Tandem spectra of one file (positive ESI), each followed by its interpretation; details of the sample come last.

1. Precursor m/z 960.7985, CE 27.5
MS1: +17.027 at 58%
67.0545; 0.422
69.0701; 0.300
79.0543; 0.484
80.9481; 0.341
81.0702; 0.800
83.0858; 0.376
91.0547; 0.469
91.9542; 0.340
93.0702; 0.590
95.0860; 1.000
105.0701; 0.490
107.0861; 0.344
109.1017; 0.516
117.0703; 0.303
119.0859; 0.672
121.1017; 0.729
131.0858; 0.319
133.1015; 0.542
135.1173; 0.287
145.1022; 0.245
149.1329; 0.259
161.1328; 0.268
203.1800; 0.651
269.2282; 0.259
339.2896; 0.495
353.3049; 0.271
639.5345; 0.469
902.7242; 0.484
Best ion formula, uncertain: C62H106NO6+. This scan alone may not settle the call. Retention time: 20.2 min.
Peak formulas, by exact mass: 67.0545: C5H7+ | 69.0701: C5H9+ | 79.0543: C6H7+ | 81.0702: C6H9+ | 83.0858: C6H11+ | 91.0547: C7H7+ | 93.0702: C7H9+ | 95.0860: C7H11+ | 105.0701: C8H9+ | 107.0861: C8H11+ | 109.1017: C8H13+ | 117.0703: C9H9+ | 119.0859: C9H11+ | 121.1017: C9H13+ | 131.0858: C10H11+ | 133.1015: C10H13+ | 135.1173: C10H15+ | 145.1022: C11H13+ | 149.1329: C11H17+ | 161.1328: C12H17+ | 203.1800: C15H23+ | 269.2282: C20H29+ | 339.2896: C21H39O3+ | 353.3049: C22H41O3+ | 639.5345: C42H71O4+ | 902.7242: C58H96NO6+ loss of C4H10

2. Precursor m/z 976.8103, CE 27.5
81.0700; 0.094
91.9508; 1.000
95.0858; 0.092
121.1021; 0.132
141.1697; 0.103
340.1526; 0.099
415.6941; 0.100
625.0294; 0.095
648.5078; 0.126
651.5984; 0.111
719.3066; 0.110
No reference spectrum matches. Formula: undetermined. By mass alone: 121.1021 C9H13+, 95.0858 C7H11+, 81.0700 C6H9+. Retention time: 20.1 min.

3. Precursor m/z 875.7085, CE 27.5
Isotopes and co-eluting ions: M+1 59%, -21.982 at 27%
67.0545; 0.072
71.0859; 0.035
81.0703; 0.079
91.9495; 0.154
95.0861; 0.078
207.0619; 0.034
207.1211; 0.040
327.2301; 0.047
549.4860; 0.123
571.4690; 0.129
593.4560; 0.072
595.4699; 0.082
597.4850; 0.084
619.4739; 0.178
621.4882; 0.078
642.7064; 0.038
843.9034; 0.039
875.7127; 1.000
C55H96NaO6+; most likely C55H96O6 as [M+Na]+. No structure assigned. This scan alone may not settle the call. Retention time: 20.2 min.
Peak formulas, by exact mass: 67.0545: C5H7+ | 71.0859: C5H11+ | 81.0703: C6H9+ | 95.0861: C7H11+ | 207.0619: C9H12NaO4+ | 327.2301: C20H32NaO2+ | 571.4690: C35H64NaO4+ | 619.4739: C39H64NaO4+ | 875.7127: C55H96NaO6+ precursor

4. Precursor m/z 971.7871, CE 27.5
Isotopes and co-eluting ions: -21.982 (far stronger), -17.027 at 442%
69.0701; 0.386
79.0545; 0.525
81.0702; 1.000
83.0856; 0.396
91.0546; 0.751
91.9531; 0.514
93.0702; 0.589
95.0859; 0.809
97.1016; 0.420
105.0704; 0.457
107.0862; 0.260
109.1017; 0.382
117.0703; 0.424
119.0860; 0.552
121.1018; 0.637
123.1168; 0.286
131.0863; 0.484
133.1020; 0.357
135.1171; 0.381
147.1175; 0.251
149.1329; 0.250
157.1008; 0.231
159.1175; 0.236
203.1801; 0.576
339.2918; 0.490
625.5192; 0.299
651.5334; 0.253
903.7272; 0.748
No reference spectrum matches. Formula: undetermined. Precursor loses C5H8 to 903.7272. By mass alone: 159.1175 C12H15+, 149.1329 C11H17+, 147.1175 C11H15+, 135.1171 C10H15+, 133.1020 C10H13+, 131.0863 C10H11+, 121.1018 C9H13+, 119.0860 C9H11+, 117.0703 C9H9+, 109.1017 C8H13+, 107.0862 C8H11+, 105.0704 C8H9+, 97.1016 C7H13+, 95.0859 C7H11+, 93.0702 C7H9+, 91.0546 C7H7+, 83.0856 C6H11+, 81.0702 C6H9+, 79.0545 C6H7+, 69.0701 C5H9+. Often a marker: 91.0546 (benzyl or tropylium); isomers are possible. Retention time: 20.1 min.

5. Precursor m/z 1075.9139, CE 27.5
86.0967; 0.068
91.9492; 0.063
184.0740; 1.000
[M+H]+ of C65H123N2O7P; a weak lead is CCCCCC=CCC=CCCCCCCCCCCCC(=O)NC(COP(=O)([O-])OCC[N+](C)(C)C)C(C=CCCCCCCCCCCCCC)OC(=O)CCCCCCCCCC=CCCCCCCCC or something close to it. Retention time: 20.2 min.
Peak formulas, by exact mass: 86.0967: C5H12N+ | 184.0740: C5H15NO4P+

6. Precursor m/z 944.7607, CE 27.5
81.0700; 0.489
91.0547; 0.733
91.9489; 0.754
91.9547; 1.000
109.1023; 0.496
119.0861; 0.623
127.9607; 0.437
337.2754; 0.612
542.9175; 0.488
The ion is C59H103NNaO6+. Another ion of the same compound would help confirm this. The spectrum may be mixed. Retention time: 20.2 min.
Peak formulas, by exact mass: 81.0700: C6H9+ | 91.0547: C7H7+ | 109.1023: C8H13+ | 119.0861: C9H11+ | 337.2754: C21H37O3+

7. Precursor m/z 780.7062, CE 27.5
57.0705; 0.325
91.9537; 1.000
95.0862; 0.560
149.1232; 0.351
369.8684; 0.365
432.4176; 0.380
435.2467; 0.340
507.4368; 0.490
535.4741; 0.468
Best ion formula, uncertain: C48H94NO6+. Retention time: 20.1 min.

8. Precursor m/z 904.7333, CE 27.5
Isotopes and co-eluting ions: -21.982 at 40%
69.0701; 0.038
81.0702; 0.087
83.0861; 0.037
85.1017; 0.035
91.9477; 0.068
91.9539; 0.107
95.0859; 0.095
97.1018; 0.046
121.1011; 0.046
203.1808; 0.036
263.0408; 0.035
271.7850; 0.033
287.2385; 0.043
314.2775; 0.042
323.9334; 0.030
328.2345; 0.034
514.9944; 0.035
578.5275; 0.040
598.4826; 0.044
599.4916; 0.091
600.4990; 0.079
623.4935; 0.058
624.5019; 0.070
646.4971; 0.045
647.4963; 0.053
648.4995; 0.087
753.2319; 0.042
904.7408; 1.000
Best ion formula, uncertain: C56H99NNaO6+. Another ion of the same compound would help confirm this. Retention time: 20.1 min.
Peak formulas, by exact mass: 69.0701: C5H9+ | 81.0702: C6H9+ | 83.0861: C6H11+ | 85.1017: C6H13+ | 95.0859: C7H11+ | 97.1018: C7H13+ | 121.1011: C9H13+ | 203.1808: C15H23+ | 287.2385: C20H31O+ | 648.4995: C40H67NNaO4+ | 904.7408: C56H99NNaO6+ precursor

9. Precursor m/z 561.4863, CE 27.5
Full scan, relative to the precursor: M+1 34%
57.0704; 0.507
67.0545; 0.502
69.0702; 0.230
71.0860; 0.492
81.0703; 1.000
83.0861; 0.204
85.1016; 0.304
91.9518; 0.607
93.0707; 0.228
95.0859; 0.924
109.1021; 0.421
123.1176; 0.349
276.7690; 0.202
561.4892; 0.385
The ion is C36H65O4+. This scan alone may not settle the call. Retention time: 20.1 min.
Peak formulas, by exact mass: 57.0704: C4H9+ | 67.0545: C5H7+ | 69.0702: C5H9+ | 71.0860: C5H11+ | 81.0703: C6H9+ | 83.0861: C6H11+ | 85.1016: C6H13+ | 93.0707: C7H9+ | 95.0859: C7H11+ | 109.1021: C8H13+ | 123.1176: C9H15+ | 561.4892: C36H65O4+ precursor

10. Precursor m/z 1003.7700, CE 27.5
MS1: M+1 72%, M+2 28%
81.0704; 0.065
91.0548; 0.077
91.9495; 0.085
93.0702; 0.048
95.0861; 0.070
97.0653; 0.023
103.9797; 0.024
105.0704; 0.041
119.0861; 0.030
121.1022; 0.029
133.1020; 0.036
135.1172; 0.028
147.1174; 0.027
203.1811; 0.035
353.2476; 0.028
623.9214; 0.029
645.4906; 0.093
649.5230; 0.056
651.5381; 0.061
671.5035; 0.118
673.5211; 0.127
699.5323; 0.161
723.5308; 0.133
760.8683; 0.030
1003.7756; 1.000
Best ion formula, uncertain: C65H104NaO6+. Retention time: 20.1 min.
Peak formulas, by exact mass: 81.0704: C6H9+ | 91.0548: C7H7+ | 93.0702: C7H9+ | 95.0861: C7H11+ | 97.0653: C6H9O+ | 105.0704: C8H9+ | 119.0861: C9H11+ | 121.1022: C9H13+ | 133.1020: C10H13+ | 135.1172: C10H15+ | 147.1174: C11H15+ | 203.1811: C15H23+ | 723.5308: C47H72NaO4+ | 1003.7756: C65H104NaO6+ precursor

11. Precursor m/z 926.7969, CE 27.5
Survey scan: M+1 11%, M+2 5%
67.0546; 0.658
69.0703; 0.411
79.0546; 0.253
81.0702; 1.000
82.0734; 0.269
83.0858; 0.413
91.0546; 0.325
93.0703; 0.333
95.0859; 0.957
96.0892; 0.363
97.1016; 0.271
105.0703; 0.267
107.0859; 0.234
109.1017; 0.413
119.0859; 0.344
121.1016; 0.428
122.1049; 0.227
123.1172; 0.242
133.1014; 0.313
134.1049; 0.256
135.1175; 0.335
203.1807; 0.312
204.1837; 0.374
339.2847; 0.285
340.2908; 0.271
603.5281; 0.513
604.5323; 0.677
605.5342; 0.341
Best ion formula, uncertain: C59H106NO6+. The selected precursor is its M+2 isotope peak. Retention time: 20.2 min.

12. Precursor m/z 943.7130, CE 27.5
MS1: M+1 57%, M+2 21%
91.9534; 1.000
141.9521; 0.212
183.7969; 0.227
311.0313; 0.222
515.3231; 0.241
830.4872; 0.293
Best ion formula, uncertain: C59H100KO6+. Another ion of the same compound would help confirm this. Some main peaks are unassigned, so the spectrum may be mixed. Retention time: 20.2 min.

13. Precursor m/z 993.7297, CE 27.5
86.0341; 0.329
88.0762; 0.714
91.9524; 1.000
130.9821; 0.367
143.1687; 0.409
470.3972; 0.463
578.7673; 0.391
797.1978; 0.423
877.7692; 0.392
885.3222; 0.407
The ion is C63H102KO6+. Another ion of the same compound would help confirm this. Some main peaks are unassigned, so the spectrum may be mixed. Retention time: 20.2 min.

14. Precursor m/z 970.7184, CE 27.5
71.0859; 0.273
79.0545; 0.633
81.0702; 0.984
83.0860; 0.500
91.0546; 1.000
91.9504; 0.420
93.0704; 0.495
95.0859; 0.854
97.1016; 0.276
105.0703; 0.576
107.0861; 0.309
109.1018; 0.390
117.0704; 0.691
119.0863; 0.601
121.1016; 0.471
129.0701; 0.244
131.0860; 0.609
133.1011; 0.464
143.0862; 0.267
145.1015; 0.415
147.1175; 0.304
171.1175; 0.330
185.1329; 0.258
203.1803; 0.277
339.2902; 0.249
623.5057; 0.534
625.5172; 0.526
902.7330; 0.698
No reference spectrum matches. Formula: undetermined. By mass alone: 171.1175 C13H15+, 147.1175 C11H15+, 145.1015 C11H13+, 143.0862 C11H11+, 131.0860 C10H11+, 129.0701 C10H9+, 121.1016 C9H13+, 119.0863 C9H11+, 117.0704 C9H9+, 109.1018 C8H13+, 107.0861 C8H11+, 105.0703 C8H9+, 97.1016 C7H13+, 95.0859 C7H11+, 93.0704 C7H9+, 91.0546 C7H7+, 83.0860 C6H11+, 81.0702 C6H9+, 79.0545 C6H7+, 71.0859 C5H11+. Often a marker: 91.0546 (benzyl or tropylium); isomers are possible. The spectrum may be mixed. Retention time: 20.1 min.

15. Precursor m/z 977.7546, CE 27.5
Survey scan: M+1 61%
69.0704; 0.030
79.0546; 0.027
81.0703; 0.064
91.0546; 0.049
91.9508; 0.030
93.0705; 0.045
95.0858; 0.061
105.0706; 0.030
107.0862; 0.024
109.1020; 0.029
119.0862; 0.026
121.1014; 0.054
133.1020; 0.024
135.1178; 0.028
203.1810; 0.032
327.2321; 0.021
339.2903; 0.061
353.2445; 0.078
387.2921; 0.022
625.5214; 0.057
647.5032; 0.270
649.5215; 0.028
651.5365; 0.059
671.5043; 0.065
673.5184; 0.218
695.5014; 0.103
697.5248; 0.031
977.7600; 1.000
Best ion formula, uncertain: C63H102NaO6+. Retention time: 20.1 min.
Peak formulas, by exact mass: 69.0704: C5H9+ | 79.0546: C6H7+ | 81.0703: C6H9+ | 91.0546: C7H7+ | 93.0705: C7H9+ | 95.0858: C7H11+ | 105.0706: C8H9+ | 107.0862: C8H11+ | 109.1020: C8H13+ | 119.0862: C9H11+ | 121.1014: C9H13+ | 133.1020: C10H13+ | 135.1178: C10H15+ | 203.1810: C15H23+ | 353.2445: C22H34NaO2+ | 387.2921: C25H39O3+ | 977.7600: C63H102NaO6+ precursor

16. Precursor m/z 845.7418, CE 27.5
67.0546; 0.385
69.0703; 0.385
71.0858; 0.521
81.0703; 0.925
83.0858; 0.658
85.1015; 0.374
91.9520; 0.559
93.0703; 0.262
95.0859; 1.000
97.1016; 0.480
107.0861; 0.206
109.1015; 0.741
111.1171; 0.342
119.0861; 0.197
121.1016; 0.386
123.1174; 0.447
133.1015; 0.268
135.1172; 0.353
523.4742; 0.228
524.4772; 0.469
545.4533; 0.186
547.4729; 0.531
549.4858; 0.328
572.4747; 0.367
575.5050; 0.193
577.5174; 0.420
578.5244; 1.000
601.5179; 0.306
Best ion formula, uncertain: C53H98NO6+. Retention time: 20.2 min.

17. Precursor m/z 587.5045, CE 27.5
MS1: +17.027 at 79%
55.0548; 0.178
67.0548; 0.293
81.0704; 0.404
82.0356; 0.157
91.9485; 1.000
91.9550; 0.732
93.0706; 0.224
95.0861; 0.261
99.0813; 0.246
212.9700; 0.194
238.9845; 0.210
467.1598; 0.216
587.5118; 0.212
The ion is C38H67O4+. This scan alone may not settle the call. Some main peaks are unassigned, so the spectrum may be mixed. Retention time: 20.2 min.

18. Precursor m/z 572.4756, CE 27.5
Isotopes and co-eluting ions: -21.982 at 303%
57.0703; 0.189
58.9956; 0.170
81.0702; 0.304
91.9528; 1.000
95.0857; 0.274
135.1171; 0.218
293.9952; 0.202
Best ion formula, uncertain: C37H63O4+. The selected precursor is its M+1 isotope peak. Retention time: 20.1 min.

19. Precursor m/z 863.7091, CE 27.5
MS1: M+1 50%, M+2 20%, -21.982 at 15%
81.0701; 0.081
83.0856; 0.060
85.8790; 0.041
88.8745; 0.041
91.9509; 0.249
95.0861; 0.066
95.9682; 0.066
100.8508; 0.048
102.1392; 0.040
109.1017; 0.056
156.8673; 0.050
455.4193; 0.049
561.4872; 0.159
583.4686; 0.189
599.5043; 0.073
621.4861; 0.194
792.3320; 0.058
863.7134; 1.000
The ion is C54H96NaO6+. Retention time: 20.1 min.
Peak formulas, by exact mass: 81.0701: C6H9+ | 83.0856: C6H11+ | 95.0861: C7H11+ | 109.1017: C8H13+ | 583.4686: C36H64NaO4+ | 621.4861: C39H66NaO4+ | 863.7134: C54H96NaO6+ precursor

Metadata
Species: Mus musculus
MS platform: Thermo Q Exactive Orbitrap
Run details: material: blood plasma; treatment: dimethyl fumarate; medium: high-fat diet; chromatography: Reversed phase; Thermo Acclaim C30 (150 x 2.1mm,3um); sample source: Plasma; diet: HFD
Data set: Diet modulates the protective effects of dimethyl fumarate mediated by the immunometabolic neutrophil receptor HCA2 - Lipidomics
